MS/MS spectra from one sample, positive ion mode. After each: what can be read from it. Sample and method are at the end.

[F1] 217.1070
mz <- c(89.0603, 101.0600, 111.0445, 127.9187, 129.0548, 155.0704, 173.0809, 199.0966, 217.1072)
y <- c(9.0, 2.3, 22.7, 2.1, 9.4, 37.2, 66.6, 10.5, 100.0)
ion <- c("C4H9O2+", NA, "C6H7O2+", NA, "C6H9O3+", "C8H11O3+", "C8H13O4+", "C10H15O4+", "precursor")
ID: Tentatively Lactone G (AA-DEG), O=C1CCCCC(=O)OCCOCCO1 (C10H16O5, [M+H]+). This scan alone may not settle the call. tR 1375 s.
Candidates for C10H16O5 [M+H]+, with the chance of each: Lactone G (AA-DEG), O=C1CCCCC(=O)OCCOCCO1 0.58; something else 0.42

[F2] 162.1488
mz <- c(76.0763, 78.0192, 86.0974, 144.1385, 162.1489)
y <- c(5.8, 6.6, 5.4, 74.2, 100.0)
ion <- c("C3H10NO+", NA, "C5H12N+", "C8H18NO+", "precursor")
ID: Likely formula C8H19NO2 ([M+H]+, ion C8H20NO2+). tR 1381 s.

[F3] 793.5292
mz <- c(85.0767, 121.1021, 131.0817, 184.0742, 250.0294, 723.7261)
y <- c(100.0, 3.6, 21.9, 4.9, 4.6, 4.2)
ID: Low-mass fragments fit 131.0817 C5H11N2O2+, 85.0767 C4H9N2+. No confident formula. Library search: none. tR 1377 s.

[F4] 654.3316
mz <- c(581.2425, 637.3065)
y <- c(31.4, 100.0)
ion <- c("C29H43O8P2+", "C33H51O8P2+")
ID: Tentatively CC(C)(C)c1ccc(OP2(=O)OCC3(CO2)COP(=O)(Oc2ccc(C(C)(C)C)cc2C(C)(C)C)OC3)c(C(C)(C)C)c1 (C33H50O8P2, [M+NH4]+). This scan alone may not settle the call. tR 1378 s.
Candidates for C33H50O8P2 [M+NH4]+, with the chance of each: CC(C)(C)c1ccc(OP2(=O)OCC3(CO2)COP(=O)(Oc2ccc(C(C)(C)C)cc2C(C)(C)C)OC3)c(C(C)(C)C)c1 0.56; something else 0.44

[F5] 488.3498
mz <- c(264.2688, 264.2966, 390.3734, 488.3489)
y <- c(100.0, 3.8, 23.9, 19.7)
ion <- c("C18H34N+", NA, "C26H48NO+", "precursor")
ID: Probably CerP 26:1;O2, C26H52NO6P, as [M+H-H2O]+. tR 1379 s.

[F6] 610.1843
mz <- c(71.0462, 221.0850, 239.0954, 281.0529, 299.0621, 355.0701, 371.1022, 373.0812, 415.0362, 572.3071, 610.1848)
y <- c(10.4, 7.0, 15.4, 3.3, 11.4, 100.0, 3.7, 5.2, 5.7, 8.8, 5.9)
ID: Reads as siloxane background ion. tR 1375 s.

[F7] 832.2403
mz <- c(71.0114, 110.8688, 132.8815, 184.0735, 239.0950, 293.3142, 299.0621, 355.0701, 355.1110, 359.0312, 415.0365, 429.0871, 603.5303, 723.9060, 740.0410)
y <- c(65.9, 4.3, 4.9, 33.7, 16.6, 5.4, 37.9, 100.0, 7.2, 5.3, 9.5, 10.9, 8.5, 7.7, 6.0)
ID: Reads as siloxane background ion. This scan alone may not settle the call. tR 1381 s.

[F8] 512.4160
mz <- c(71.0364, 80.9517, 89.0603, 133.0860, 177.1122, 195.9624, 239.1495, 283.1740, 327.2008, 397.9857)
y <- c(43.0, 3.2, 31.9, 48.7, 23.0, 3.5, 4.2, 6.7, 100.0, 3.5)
ion <- c(NA, NA, "C4H9O2+", "C6H13O3+", "C8H17O4+", NA, "C10H23O6+", NA, NA, NA)
ID: The ion is C26H58NO8+. tR 1381 s.

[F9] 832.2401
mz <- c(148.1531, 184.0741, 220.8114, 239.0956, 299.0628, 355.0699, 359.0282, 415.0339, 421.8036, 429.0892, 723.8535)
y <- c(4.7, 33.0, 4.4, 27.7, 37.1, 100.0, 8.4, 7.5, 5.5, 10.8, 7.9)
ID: Reads as siloxane background ion. tR 1392 s.

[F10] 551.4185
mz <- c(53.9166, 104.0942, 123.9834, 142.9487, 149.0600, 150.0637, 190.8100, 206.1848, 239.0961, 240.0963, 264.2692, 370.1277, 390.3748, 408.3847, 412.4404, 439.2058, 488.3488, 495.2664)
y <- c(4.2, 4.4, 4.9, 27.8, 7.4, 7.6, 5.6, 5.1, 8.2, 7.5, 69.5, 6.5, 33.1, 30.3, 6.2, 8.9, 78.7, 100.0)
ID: Tentative composition C28H60N2O6P+. tR 1392 s.

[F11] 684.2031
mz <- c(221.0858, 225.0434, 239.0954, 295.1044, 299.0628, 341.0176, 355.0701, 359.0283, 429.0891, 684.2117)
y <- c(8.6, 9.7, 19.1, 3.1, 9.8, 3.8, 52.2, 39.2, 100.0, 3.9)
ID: Reads as siloxane background ion. tR 1386 s.

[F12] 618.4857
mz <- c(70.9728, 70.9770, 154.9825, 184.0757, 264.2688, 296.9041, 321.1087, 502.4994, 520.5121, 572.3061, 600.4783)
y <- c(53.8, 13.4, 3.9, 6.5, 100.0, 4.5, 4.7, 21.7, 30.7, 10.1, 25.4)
ion <- c(NA, NA, NA, NA, "C18H34N+", NA, NA, NA, "C34H66NO2+", NA, "C34H67NO5P+")
ID: Probably CerP 34:1;O2, C34H68NO6P, as [M+H]+. This scan alone may not settle the call. tR 1384 s.

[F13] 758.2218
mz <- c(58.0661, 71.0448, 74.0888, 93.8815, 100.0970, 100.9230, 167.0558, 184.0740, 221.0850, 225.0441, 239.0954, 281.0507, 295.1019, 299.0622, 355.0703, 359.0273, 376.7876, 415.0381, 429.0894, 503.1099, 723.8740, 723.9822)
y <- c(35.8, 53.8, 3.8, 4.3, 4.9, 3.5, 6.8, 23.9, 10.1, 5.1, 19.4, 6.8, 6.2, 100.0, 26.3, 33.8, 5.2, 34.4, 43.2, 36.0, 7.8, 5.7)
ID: Reads as siloxane background ion. tR 1392 s.

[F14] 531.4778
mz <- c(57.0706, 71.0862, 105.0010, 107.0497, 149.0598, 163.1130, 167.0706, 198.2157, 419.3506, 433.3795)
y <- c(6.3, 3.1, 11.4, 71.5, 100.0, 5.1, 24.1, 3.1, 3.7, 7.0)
ion <- c("C4H9+", NA, NA, "C7H7O+", "C9H9O2+", "C11H15O+", "C9H11O3+", NA, NA, NA)
ID: Likely Irganox 1076, CCCCCCCCCCCCCCCCCCOC(=O)CCc1cc(C(C)(C)C)c(O)c(C(C)(C)C)c1 or a close isomer (C35H62O3, [M+H]+). tR 1384 s.
Candidates for C35H62O3 [M+H]+, with the chance of each: Irganox 1076, CCCCCCCCCCCCCCCCCCOC(=O)CCc1cc(C(C)(C)C)c(O)c(C(C)(C)C)c1 0.75; octadecyl 3-[3,5-di(butan-2-yl)-4-hydroxyphenyl]propanoate, CCCCCCCCCCCCCCCCCCOC(=O)CCc1cc(C(C)CC)c(O)c(C(C)CC)c1 0.04; something else 0.21

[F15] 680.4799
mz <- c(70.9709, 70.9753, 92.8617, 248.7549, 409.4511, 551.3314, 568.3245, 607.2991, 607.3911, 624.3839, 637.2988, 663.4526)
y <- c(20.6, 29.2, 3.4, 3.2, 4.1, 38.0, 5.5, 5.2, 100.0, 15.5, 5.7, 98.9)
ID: Tentative composition C42H67NO4P+. This scan alone may not settle the call. tR 1375 s.

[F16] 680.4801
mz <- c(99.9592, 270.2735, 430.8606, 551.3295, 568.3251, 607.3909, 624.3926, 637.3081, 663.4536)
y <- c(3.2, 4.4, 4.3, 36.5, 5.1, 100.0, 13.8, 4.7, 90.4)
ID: Precursor loses NH3 to 663.4536. Tentative formulas, best first: C42H67NO4P+ (score 0.79, explains 64%). Under C42H67NO4P+: peaks explained: 663.4536 C42H64O4P+, 607.3909 C38H56O4P+, 551.3295 C34H48O4P+. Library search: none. tR 1387 s.

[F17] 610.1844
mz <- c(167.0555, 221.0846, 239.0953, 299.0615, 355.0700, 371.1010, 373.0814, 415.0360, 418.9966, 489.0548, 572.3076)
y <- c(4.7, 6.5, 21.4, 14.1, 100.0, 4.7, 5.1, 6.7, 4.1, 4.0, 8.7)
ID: Reads as siloxane background ion. tR 1387 s.

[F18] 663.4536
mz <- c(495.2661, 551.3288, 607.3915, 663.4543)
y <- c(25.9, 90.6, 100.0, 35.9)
ion <- c("C30H40O4P+", "C34H48O4P+", "C38H56O4P+", "precursor")
ID: Likely Tris(2,4-di-tert-butylphenyl)phosphate, CC(C)(C)c1ccc(OP(=O)(Oc2ccc(C(C)(C)C)cc2C(C)(C)C)Oc2ccc(C(C)(C)C)cc2C(C)(C)C)c(C(C)(C)C)c1 (C42H63O4P, [M+H]+). Likely class: Organic phosphoric acids and derivatives. tR 1378 s.
Candidates for C42H63O4P [M+H]+, with the chance of each: Tris(2,4-di-tert-butylphenyl)phosphate, CC(C)(C)c1ccc(OP(=O)(Oc2ccc(C(C)(C)C)cc2C(C)(C)C)Oc2ccc(C(C)(C)C)cc2C(C)(C)C)c(C(C)(C)C)c1 0.78; something else 0.22

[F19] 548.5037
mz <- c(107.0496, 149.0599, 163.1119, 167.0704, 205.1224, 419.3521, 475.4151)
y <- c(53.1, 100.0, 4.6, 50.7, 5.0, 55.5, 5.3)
ion <- c("C7H7O+", "C9H9O2+", "C11H15O+", "C9H11O3+", "C13H17O2+", "C27H47O3+", "C31H55O3+")
ID: Likely Irganox 1076, CCCCCCCCCCCCCCCCCCOC(=O)CCc1cc(C(C)(C)C)c(O)c(C(C)(C)C)c1 or a close isomer (C35H62O3, [M+NH4]+). Likely class: Fatty Acyls. tR 1376 s.
Candidates for C35H62O3 [M+NH4]+, with the chance of each: Irganox 1076, CCCCCCCCCCCCCCCCCCOC(=O)CCc1cc(C(C)(C)C)c(O)c(C(C)(C)C)c1 0.73; octadecyl 3-(2,3-ditert-butyl-4-hydroxyphenyl)propanoate, CCCCCCCCCCCCCCCCCCOC(=O)CCc1ccc(O)c(C(C)(C)C)c1C(C)(C)C 0.05; something else 0.22

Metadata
Mass spectrometer: Q Exactive
This injection: run type: standard; method: reverse phase LC, Q Exactive, positive mode; material: lipid standard mix
Title: MetaboLights MTBLS378 - GNPS FDR-controlled metabolite annotation for high-resolution imaging mass spectrometry imaging MS (LC-MS assay)
MassIVE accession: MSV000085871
